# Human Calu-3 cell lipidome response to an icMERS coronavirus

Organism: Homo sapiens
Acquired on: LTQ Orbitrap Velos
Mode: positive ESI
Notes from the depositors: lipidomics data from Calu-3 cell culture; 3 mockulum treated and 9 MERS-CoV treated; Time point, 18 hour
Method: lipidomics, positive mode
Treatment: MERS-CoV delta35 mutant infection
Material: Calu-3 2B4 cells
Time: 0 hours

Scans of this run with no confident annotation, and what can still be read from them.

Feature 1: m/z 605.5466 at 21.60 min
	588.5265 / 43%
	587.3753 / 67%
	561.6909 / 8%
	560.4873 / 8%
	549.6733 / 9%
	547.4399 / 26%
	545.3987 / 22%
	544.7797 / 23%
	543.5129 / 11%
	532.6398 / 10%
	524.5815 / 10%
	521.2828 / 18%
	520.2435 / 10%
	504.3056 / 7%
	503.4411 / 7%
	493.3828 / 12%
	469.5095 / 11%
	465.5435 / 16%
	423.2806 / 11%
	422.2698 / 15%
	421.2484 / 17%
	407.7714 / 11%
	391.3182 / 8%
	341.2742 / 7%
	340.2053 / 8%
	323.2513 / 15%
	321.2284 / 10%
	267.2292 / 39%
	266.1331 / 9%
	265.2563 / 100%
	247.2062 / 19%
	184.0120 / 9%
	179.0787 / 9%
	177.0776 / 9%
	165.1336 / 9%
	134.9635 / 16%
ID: Tentative composition C39H73O4+.

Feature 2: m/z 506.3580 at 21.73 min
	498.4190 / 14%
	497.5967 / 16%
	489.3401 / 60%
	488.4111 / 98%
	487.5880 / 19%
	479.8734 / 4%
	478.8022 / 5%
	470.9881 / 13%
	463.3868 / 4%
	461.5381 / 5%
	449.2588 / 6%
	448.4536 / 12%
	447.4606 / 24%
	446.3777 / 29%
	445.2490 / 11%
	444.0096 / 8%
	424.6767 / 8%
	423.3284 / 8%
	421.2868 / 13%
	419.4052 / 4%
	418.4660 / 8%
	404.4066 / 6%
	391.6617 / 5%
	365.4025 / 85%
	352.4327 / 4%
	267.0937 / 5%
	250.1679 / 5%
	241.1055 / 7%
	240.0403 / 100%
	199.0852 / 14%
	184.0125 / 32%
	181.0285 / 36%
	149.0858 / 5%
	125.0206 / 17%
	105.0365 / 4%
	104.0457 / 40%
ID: Composition C26H53NO6P+; not identified further. A better scan would help confirm this.

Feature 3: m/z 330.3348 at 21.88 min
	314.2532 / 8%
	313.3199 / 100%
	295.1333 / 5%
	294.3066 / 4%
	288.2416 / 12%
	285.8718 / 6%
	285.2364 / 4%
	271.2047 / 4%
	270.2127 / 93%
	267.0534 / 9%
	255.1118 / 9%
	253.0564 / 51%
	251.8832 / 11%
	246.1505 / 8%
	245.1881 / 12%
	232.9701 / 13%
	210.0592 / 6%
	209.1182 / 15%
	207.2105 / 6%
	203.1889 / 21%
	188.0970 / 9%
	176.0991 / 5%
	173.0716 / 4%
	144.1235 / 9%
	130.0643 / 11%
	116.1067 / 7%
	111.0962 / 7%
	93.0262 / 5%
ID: Tentative composition C20H44NO2+.

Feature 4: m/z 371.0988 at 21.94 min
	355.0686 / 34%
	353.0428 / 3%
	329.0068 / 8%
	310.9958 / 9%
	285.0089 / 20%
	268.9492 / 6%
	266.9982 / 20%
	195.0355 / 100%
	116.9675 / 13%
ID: Likely siloxane background ion.

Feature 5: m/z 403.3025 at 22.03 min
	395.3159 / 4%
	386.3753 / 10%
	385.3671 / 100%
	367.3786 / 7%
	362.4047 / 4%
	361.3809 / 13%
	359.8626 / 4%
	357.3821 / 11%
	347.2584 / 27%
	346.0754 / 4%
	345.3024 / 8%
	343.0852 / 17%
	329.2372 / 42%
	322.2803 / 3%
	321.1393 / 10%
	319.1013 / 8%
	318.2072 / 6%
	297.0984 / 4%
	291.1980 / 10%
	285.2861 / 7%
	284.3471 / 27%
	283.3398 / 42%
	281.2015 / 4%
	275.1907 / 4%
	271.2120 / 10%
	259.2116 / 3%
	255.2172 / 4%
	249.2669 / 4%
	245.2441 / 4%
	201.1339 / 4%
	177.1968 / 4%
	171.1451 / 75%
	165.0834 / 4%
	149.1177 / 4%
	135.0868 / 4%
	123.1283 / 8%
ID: Tentative composition C22H43O6+. A better scan would help confirm this. Much of the strong signal is not assigned to this ion.

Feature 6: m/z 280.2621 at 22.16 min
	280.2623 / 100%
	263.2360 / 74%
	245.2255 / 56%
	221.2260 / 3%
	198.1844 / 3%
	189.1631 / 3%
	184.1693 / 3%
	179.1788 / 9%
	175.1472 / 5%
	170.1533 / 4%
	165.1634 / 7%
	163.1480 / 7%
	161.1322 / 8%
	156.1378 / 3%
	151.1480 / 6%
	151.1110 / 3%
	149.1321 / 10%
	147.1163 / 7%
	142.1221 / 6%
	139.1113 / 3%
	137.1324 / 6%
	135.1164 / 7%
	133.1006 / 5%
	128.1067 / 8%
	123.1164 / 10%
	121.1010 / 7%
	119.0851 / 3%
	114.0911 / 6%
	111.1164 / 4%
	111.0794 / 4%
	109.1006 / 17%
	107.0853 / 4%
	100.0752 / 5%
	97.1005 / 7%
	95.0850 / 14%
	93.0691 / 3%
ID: Tentatively the lipid FA 18:2 amide (C18H33NO, [M+H]+).
Peak formulas, by exact mass: 280.2623 precursor; 263.2360 C18H31O+ (NH3 lost); 245.2255 C18H29+ (H2O + NH3 lost); 221.2260 C16H29+ (C2H5NO lost); 198.1844 C12H24NO+ (C6H10 lost); 184.1693 C11H22NO+ (C7H12 lost); 179.1788 C13H23+; 170.1533 C10H20NO+; 165.1634 C12H21+; 163.1480 C12H19+; 156.1378 C9H18NO+; 151.1480 C11H19+; 151.1110 C10H15O+; 149.1321 C11H17+; 147.1163 C11H15+; 142.1221 C8H16NO+; 139.1113 C9H15O+; 137.1324 C10H17+; 135.1164 C10H15+; 133.1006 C10H13+; 128.1067 C7H14NO+; 123.1164 C9H15+; 121.1010 C9H13+; 119.0851 C9H11+; 114.0911 C6H12NO+; 111.1164 C8H15+; 111.0794 C7H11O+; 109.1006 C8H13+; 107.0853 C8H11+; 100.0752 C5H10NO+; 97.1005 C7H13+; 95.0850 C7H11+; 93.0691 C7H9+

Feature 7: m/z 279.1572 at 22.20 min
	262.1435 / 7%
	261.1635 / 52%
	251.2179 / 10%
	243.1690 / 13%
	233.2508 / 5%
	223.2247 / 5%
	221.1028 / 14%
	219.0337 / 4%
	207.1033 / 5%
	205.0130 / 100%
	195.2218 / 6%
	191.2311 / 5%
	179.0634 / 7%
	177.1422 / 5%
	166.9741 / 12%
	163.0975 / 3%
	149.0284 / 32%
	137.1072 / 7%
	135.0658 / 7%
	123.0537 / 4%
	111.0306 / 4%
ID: Composition C16H23O4+; not identified further. A better scan would help confirm this. Much of the strong signal is not assigned to this ion.

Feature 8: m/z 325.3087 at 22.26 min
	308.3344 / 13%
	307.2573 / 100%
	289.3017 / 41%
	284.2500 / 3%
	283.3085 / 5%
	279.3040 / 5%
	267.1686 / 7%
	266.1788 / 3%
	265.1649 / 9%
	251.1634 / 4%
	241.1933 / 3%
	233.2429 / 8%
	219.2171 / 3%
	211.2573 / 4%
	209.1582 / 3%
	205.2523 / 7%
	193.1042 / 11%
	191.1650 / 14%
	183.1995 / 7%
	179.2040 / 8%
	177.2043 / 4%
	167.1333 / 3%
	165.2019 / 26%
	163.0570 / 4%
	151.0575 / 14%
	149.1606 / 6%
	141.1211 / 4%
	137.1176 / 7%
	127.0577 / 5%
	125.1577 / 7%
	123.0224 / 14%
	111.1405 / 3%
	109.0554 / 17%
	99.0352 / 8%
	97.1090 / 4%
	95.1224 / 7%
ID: Tentative composition C21H41O2+. A better scan would help confirm this. Much of the strong signal is not assigned to this ion.

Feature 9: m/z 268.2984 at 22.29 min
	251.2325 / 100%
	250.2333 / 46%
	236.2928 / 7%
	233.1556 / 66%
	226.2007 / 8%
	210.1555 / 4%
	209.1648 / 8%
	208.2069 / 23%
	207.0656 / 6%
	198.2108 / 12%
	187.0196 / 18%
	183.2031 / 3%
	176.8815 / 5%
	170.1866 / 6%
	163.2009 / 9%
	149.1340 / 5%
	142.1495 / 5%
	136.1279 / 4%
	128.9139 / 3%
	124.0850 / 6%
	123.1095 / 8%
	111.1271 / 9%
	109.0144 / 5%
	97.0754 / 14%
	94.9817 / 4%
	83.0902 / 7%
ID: Tentative composition C18H38N+. Much of the strong signal is not assigned to this ion.

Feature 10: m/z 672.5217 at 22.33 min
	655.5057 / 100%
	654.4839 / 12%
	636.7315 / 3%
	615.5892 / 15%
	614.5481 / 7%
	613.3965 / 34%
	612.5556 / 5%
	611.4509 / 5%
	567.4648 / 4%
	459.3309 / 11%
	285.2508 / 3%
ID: Tentative composition C34H74NO11+. A better scan would help confirm this. Much of the strong signal is not assigned to this ion.

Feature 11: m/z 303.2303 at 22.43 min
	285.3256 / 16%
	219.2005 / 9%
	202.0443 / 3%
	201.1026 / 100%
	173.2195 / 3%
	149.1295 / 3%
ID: Composition C20H31O2+; not identified further. A better scan would help confirm this. Much of the strong signal is not assigned to this ion.

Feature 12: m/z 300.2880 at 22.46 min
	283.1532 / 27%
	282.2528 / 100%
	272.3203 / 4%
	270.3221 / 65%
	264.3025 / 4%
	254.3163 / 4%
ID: Composition C18H38NO2+; not identified further.

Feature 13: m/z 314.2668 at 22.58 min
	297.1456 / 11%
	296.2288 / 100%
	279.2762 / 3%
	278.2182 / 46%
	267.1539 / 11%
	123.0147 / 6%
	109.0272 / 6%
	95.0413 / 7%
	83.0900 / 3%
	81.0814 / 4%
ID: Tentative composition C18H36NO3+. Much of the strong signal is not assigned to this ion.

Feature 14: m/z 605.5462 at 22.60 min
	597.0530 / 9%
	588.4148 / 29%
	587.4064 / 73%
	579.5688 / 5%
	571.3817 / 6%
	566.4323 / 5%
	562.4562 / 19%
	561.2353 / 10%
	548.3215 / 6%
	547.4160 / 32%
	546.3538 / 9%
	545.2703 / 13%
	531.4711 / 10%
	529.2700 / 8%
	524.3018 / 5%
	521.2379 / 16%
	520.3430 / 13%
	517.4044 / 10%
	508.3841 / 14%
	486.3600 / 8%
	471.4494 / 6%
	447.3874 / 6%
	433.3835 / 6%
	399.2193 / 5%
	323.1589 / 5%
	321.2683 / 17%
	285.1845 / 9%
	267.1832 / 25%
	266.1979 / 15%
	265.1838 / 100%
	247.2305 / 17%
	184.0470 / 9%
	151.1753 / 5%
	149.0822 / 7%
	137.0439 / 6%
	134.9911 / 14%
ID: Composition C39H73O4+; not identified further. A better scan would help confirm this.

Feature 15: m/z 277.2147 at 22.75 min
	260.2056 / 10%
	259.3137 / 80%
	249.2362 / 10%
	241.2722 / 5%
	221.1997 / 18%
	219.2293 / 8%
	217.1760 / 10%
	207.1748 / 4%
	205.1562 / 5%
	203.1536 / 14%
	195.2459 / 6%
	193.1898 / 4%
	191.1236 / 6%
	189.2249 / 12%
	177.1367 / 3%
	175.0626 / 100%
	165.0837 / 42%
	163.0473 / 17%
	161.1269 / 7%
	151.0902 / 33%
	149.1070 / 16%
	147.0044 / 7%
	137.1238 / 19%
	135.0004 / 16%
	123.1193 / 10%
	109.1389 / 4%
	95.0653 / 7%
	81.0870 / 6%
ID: Composition C18H29O2+; not identified further. A better scan would help confirm this. Much of the strong signal is not assigned to this ion.

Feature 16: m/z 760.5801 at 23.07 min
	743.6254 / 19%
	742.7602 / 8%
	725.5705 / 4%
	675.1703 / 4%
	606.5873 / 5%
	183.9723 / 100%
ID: Tentative composition C42H83NO8P+. Much of the strong signal is not assigned to this ion.
